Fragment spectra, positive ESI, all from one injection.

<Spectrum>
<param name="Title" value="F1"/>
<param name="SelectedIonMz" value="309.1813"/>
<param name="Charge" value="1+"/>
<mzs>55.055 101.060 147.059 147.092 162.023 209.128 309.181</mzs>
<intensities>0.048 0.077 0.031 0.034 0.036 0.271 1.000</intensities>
<ion>"C4H7+" "C5H9O2+" "" "C9H11N2+" "" "C11H17N2O2+" "C16H25N2O4+ precursor"</ion>
</Spectrum>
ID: Tentative composition C16H25N2O4+. tR 2.3 min.

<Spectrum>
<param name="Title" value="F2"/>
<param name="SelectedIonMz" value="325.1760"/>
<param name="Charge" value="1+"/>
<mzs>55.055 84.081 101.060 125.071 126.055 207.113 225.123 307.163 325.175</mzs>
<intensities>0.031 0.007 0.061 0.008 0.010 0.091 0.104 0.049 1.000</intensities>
<ion>"C4H7+" "C5H10N+" "C5H9O2+" "C6H9N2O+" "C6H8NO2+" "C11H15N2O2+" "C11H17N2O3+" "" "C16H25N2O5+ precursor"</ion>
</Spectrum>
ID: Tentative composition C16H25N2O5+. A better scan would help confirm this. tR 2.4 min.

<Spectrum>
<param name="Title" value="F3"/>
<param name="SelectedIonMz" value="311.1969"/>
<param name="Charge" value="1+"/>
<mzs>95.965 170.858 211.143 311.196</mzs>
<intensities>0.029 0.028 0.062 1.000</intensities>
<ion>"" "" "C11H19N2O2+" "C16H27N2O4+ precursor"</ion>
</Spectrum>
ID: Tentative composition C16H27N2O4+. A better scan would help confirm this. tR 2.4 min.

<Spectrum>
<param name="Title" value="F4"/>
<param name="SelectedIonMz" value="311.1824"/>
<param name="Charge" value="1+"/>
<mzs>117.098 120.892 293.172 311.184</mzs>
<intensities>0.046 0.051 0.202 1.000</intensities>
<ion>"" "" "C15H26NaO4+ loss of H2O" "C15H28NaO5+ precursor"</ion>
</Spectrum>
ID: Tentative composition C15H28NaO5+. tR 2.6 min.

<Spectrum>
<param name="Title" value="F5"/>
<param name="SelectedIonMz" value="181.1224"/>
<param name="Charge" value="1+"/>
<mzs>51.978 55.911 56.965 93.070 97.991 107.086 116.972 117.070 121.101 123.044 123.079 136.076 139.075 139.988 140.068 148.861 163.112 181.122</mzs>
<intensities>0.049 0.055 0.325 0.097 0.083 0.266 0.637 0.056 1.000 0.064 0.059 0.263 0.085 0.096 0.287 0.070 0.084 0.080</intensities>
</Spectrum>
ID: Likely formula C11H16O2 ([M+H]+, ion C11H17O2+). Some main peaks are unassigned, so the spectrum may be mixed. tR 2.6 min.

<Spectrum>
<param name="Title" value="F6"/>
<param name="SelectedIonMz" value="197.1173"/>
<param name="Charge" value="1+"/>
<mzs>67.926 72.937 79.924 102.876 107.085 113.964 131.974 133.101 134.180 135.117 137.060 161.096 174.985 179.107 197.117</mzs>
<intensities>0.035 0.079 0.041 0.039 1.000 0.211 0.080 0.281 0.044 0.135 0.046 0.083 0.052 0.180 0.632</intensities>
<ion>"" "" "" "" "C8H11+ loss of C3H6O3" "" "" "C10H13+ loss of CH2O2 + H2O" "" "C10H15+ loss of CH2O3" "C8H9O2+ loss of C3H8O" "C11H13O+ loss of 2 H2O" "" "C11H15O2+ loss of H2O" "C11H17O3+ precursor"</ion>
</Spectrum>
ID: [M+H]+ of C11H16O3, probably Loliolide, CC1(C)CC(O)CC2(C)OC(=O)C=C12. Likely class: Benzofurans. tR 2.6 min.
Structure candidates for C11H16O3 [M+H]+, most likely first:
  Loliolide, CC1(C)CC(O)CC2(C)OC(=O)C=C12, p=0.89
  none of these, p=0.11

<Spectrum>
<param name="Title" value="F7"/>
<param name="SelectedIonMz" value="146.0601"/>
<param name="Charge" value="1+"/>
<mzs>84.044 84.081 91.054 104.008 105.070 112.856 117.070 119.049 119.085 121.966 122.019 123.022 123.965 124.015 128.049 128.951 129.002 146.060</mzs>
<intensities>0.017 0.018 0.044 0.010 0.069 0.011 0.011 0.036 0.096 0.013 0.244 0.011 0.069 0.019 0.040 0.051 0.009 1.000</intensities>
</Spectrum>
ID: Ion formula C9H8NO+; adduct and structure open. tR 2.6 min.

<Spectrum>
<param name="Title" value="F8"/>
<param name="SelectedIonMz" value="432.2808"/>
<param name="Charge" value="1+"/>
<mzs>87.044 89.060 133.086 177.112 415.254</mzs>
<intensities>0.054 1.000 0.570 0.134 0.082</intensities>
<ion>"C4H7O2+" "C4H9O2+" "C6H13O3+" "C8H17O4+" "C18H39O10+ loss of NH3"</ion>
</Spectrum>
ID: [M+NH4]+ of C18H38O10, probably Nonaethylene glycol, OCCOCCOCCOCCOCCOCCOCCOCCOCCO. tR 2.6 min.
Structure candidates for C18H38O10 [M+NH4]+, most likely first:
  Nonaethylene glycol, OCCOCCOCCOCCOCCOCCOCCOCCOCCO, p=0.88
  none of these, p=0.12

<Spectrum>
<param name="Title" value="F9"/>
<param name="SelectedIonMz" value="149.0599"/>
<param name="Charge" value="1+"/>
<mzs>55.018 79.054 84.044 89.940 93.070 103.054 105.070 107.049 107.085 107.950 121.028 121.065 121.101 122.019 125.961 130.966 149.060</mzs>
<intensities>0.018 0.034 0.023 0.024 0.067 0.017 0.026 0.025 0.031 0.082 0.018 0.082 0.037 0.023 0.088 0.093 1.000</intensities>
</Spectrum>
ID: Tentative composition C9H9O2+. Possibly formed in the source. tR 2.6 min.

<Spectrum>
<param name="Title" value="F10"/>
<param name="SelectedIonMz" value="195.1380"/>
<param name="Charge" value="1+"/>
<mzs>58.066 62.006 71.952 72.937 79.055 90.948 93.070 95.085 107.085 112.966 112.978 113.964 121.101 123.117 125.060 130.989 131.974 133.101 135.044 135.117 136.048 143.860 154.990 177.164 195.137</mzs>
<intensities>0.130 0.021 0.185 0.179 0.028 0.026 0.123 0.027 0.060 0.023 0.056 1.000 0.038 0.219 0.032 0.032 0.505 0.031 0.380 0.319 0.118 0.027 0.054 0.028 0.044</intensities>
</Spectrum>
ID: Likely formula C12H18O2 ([M+H]+, ion C12H19O2+). Some main peaks are unassigned, so the spectrum may be mixed. tR 2.7 min.

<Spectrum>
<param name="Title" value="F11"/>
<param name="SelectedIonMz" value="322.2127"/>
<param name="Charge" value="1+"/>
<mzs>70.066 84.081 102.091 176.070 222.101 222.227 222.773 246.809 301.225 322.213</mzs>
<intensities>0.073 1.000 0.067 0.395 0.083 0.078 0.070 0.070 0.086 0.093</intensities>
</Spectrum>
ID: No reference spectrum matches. Tentative formulas, best first: C17H28N3O3+ 0.70. The first would be C17H27N3O3 as [M+H]+. Under C17H28N3O3+: fragment formulas: 176.070 C10H10NO2+, 102.091 C5H12NO+, 84.081 C5H10N+, 70.066 C4H8N+. tR 2.7 min.

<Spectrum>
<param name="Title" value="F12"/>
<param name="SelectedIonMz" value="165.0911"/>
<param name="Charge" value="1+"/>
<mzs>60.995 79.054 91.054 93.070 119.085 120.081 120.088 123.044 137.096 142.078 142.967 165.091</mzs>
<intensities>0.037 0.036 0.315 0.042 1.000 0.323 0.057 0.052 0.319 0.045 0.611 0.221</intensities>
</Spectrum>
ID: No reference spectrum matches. No confident formula. Mass differences fit CO to 137.096, CH2O2 to 119.085. Low-mass fragments fit 137.096 C9H13O+, 123.044 C7H7O2+, 120.081 C8H10N+, 119.085 C9H11+, 91.054 C7H7+. Commonly read as 120.081 (phenylalanine immonium), 91.054 (benzyl or tropylium), though other structures fit. tR 2.7 min.

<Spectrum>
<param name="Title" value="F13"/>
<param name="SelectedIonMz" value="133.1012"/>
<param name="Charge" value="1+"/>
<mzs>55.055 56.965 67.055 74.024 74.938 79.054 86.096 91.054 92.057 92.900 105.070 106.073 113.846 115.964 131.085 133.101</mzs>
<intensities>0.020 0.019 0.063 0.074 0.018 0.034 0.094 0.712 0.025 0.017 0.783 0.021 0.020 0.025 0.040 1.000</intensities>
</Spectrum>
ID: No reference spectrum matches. No confident formula. Mass differences fit C2H4 to 105.070, C3H6 to 91.054. Low-mass fragments fit 131.085 C10H11+, 105.070 C8H9+, 91.054 C7H7+, 67.055 C5H7+. Commonly read as 91.054 (benzyl or tropylium), though other structures fit. tR 2.7 min.

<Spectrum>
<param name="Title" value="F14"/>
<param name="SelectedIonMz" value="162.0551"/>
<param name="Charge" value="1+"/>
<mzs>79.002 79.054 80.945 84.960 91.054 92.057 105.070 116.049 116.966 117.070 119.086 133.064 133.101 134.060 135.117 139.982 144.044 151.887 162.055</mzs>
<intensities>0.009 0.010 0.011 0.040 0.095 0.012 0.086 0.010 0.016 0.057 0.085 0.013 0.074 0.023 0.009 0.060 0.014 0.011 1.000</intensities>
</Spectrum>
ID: Likely formula C9H7NO2 ([M+H]+, ion C9H8NO2+). tR 2.7 min.

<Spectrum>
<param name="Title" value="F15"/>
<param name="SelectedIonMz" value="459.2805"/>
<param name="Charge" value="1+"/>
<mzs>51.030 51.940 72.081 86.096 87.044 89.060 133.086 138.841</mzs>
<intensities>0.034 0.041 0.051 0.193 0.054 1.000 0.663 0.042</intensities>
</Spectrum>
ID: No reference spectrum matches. Tentative formulas, best first: C21H39N4O7+ 0.19. Low-mass fragments fit 133.086 C6H13O3+, 89.060 C4H9O2+, 87.044 C4H7O2+, 86.096 C5H12N+, 72.081 C4H10N+. Commonly read as 133.086 (polyethylene glycol unit), 89.060 (polyethylene glycol unit), 86.096 (leucine or isoleucine immonium), though other structures fit. tR 2.7 min.

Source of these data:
Source: Rattus
Mass spectrometer: Q Exactive
Study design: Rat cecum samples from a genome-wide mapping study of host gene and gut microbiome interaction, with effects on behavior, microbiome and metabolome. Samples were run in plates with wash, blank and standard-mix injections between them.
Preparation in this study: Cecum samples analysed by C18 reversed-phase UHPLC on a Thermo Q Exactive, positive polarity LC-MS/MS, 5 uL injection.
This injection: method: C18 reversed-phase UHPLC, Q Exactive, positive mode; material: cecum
Title: SEED - Rat Cecum
Accession: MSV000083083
